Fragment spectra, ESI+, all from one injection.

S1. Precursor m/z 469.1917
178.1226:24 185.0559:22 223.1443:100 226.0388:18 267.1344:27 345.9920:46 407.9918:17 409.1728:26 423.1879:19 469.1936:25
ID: C20H29N4O9+; most likely C20H28N4O9 as [M+H]+. No structure assigned. Confidence 0.79. Eluted at 81 s.
Annotated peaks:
  469.1936: precursor
  423.1879: C19H27N4O7+
  409.1728: C18H25N4O7+
  267.1344: C13H19N2O4+
  223.1443: C12H19N2O2+
  185.0559: C7H9N2O4+
  178.1226: C11H16NO+

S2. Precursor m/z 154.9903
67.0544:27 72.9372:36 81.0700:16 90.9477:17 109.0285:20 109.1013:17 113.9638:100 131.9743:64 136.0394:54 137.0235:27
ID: Reads as iron adduct ion (FeC4H7N2O+). Confidence 0.94. Eluted at 83 s.

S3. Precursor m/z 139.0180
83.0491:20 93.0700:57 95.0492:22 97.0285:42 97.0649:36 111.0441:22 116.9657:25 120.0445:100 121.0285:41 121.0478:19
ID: Unassigned. Eluted at 82 s.

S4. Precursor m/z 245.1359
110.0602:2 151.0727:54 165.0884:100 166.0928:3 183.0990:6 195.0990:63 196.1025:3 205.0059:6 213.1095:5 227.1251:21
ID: Tentative composition C8H17N6O3+. Confidence 0.70. Eluted at 74 s.
Chance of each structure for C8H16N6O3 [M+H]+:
  COCNc1nc(NCO)nc(NCOC)n1: 0.30
  COCN(COC)c1nc(N)nc(NCO)n1: 0.18
  none of these: 0.52
Annotated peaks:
  227.1251: C8H15N6O2+
  213.1095: C7H13N6O2+
  195.0990: C7H11N6O+
  183.0990: C6H11N6O+
  165.0884: C6H9N6+

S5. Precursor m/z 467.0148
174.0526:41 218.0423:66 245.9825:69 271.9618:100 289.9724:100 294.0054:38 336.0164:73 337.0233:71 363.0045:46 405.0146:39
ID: No confident match or formula. Eluted at 72 s.

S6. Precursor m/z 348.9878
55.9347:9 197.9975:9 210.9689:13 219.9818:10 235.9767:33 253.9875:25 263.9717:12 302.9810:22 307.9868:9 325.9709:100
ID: Likely inorganic or metal-containing ion. Confidence 0.80. Eluted at 88 s.

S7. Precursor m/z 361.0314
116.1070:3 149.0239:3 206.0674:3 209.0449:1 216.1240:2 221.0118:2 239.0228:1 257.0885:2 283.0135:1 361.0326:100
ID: Small ions: 116.1070 C6H14NO+. Eluted at 86 s.

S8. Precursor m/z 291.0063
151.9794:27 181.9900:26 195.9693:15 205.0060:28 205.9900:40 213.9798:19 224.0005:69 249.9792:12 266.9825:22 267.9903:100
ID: Reads as iron adduct ion (FeC11H11N2O4+). Confidence 0.90. Eluted at 77 s.

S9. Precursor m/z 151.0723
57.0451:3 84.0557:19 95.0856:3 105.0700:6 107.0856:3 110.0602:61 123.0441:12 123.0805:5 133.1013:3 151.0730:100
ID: Small ions: 110.0602 C6H8NO+, 95.0856 C7H11+, 84.0557 C3H6N3+, 57.0451 C2H5N2+. Eluted at 69 s.

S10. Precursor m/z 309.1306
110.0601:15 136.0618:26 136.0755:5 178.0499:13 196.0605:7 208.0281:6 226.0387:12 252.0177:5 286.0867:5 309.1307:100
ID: Tentative composition C14H22NaO6+. This scan alone may not settle the call. Eluted at 73 s.

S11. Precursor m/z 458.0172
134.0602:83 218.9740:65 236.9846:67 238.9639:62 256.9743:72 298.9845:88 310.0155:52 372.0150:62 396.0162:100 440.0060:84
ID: Mass differences fit H2O to 440.0060. Eluted at 80 s.

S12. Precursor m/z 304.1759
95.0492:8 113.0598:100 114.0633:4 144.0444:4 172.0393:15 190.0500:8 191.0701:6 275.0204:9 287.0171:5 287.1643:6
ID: Likely C=C(C)C(=O)OCCOCCOCCOC(=O)C(=C)C (C14H22O6, [M+NH4]+). Class: Carboxylic acids and derivatives. Confidence 0.70. Eluted at 75 s.
Chance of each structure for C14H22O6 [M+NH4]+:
  C=C(C)C(=O)OCCOCCOCCOC(=O)C(=C)C: 0.70
  none of these: 0.30
Annotated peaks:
  191.0701: C11H11O3+
  113.0598: C6H9O2+ (*CCOC(=O)C(=C)C)
  95.0492: C6H7O+

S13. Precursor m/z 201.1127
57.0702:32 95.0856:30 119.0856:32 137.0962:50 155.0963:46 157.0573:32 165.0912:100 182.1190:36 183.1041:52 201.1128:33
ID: Mass differences fit 2 H2O to 165.0912, CH2O2 + H2O to 137.0962. Small ions: 137.0962 C9H13O+, 95.0856 C7H11+, 57.0702 C4H9+. Eluted at 89 s.

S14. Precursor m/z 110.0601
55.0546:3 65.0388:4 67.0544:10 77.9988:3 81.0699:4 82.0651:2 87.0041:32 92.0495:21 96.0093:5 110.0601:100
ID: C6H8NO+; most likely C6H7NO as [M+H]+. No structure assigned. Eluted at 74 s.

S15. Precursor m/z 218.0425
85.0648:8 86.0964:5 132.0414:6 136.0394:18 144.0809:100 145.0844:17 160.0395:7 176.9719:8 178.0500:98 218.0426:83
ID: C9H9NNaO4+; most likely C9H9NO4 as [M+Na]+. No structure assigned. Eluted at 78 s.

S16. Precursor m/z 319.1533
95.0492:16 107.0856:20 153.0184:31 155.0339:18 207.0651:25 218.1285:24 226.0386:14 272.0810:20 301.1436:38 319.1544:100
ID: Mass differences fit H2O to 301.1436. Small ions: 155.0339 C7H7O4+, 107.0856 C8H11+, 95.0492 C6H7O+. Eluted at 71 s.

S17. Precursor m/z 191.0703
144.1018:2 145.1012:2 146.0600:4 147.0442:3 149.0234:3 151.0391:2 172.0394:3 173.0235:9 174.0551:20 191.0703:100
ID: Reads as calcium adduct ion (CaC5H15N2O3+). Confidence 0.56. Eluted at 90 s.

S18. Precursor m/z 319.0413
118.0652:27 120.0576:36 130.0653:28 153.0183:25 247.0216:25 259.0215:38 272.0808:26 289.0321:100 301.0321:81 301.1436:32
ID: Likely metal adduct ion. Confidence 0.62. Eluted at 90 s.

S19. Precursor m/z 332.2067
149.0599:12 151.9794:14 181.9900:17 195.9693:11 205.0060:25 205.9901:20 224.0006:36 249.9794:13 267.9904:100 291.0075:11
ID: Tentative composition C16H30NO6+. This scan alone may not settle the call. Some main peaks are unassigned, so the spectrum may be mixed. Eluted at 80 s.

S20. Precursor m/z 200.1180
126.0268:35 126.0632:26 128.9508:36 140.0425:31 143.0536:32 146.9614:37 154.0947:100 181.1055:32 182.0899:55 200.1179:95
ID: No confident match or formula. Eluted at 68 s.

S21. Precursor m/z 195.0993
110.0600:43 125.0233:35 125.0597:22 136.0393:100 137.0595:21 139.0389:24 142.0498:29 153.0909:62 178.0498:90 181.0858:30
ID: Tentative composition C9H16NaO3+. This scan alone may not settle the call. Some main peaks are unassigned, so the spectrum may be mixed. Eluted at 70 s.

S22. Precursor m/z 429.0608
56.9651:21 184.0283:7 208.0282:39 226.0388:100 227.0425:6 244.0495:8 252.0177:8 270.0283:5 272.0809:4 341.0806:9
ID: No annotation. Eluted at 79 s.

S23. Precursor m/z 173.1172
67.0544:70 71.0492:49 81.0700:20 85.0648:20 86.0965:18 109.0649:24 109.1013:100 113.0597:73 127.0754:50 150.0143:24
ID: Mass differences fit C2H6O to 127.0754, CH2O2 + H2O to 109.1013. Small ions: 127.0754 C7H11O2+, 113.0597 C6H9O2+, 109.1013 C8H13+, 85.0648 C5H9O+, 81.0700 C6H9+, 71.0492 C4H7O+, 67.0544 C5H7+. Eluted at 71 s.

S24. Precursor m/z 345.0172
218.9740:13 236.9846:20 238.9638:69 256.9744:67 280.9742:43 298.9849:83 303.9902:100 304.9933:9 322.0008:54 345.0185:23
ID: Likely inorganic or metal-containing ion. Confidence 0.80. Eluted at 81 s.

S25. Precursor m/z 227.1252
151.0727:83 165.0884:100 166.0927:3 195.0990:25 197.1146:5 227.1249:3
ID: Mass differences fit CH4O to 195.0990. Candidate ion formulas, none certain: C10H20NaO4+ (score 0.11, explains 79%). Eluted at 75 s.

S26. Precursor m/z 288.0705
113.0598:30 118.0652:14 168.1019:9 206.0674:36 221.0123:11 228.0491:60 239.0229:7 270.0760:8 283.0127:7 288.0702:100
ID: Mass differences fit C2H4O2 to 228.0491. Small ions: 118.0652 C8H8N+, 113.0598 C6H9O2+. Eluted at 90 s.

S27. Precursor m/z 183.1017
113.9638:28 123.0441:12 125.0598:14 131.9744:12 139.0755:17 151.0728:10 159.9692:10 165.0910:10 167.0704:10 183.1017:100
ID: C10H15O3+; most likely C10H14O3 as [M+H]+. No structure assigned. Confidence 0.80. Eluted at 70 s.
Chance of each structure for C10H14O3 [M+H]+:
  Ramulosin, CC1CC2CCCC(O)=C2C(=O)O1: 0.10
  none of these: 0.90
Annotated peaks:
  183.1017: precursor
  167.0704: C9H11O3+
  165.0910: C10H13O2+
  139.0755: C8H11O2+
  125.0598: C7H9O2+
  123.0441: C7H7O2+

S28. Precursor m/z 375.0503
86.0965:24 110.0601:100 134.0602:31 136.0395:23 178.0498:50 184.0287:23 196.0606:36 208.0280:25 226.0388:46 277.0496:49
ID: Small ions: 110.0601 C6H8NO+, 86.0965 C5H12N+. Candidate ion formulas, none certain: C13H15N2O9S+ (score 0.12, explains 80%). Eluted at 72 s.

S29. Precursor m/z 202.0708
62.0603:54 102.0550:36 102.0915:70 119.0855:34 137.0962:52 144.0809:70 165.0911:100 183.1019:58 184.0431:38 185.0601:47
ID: Tentative composition C8H12NO5+. Eluted at 83 s.

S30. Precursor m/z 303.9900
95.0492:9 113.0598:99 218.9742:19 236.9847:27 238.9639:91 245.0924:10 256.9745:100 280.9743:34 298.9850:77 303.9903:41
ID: Tentative composition C13H9Cl2NNaO2+. This ion alone may not settle the call. Eluted at 87 s.

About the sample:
Organism: Alternaria
Acquired on: Q Exactive
Material: fungal culture extract
Extract: ethyl acetate
Time: 3 weeks
Method: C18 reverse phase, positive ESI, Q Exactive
Title: Chemical and Genetic Fungal Diversity
